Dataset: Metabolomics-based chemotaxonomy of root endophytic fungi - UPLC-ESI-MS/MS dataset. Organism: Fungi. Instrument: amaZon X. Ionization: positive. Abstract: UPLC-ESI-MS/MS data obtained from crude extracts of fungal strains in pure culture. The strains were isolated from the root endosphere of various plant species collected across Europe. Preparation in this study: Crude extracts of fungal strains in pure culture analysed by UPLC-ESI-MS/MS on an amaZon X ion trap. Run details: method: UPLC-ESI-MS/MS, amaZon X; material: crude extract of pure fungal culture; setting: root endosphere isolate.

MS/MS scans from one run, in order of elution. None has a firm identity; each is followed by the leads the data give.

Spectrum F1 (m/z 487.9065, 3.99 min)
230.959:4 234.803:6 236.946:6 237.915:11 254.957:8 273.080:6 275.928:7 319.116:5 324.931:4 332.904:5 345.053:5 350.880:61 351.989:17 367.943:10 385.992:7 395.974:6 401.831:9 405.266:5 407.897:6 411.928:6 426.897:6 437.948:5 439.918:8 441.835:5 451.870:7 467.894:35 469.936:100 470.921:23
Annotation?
Reads as inorganic or metal-containing ion. Confidence 0.65.

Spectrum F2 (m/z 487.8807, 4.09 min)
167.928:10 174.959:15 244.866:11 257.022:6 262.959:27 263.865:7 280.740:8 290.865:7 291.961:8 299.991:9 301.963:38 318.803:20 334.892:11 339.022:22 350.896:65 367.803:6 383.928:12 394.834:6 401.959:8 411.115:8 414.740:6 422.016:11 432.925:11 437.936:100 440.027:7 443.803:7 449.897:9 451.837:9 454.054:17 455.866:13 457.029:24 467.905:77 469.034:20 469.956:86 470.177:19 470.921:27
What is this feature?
Reads as inorganic or metal-containing ion. Confidence 0.65.

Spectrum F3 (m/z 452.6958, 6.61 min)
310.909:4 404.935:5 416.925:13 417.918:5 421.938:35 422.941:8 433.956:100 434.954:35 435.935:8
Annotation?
Reads as inorganic or metal-containing ion. Confidence 0.65.
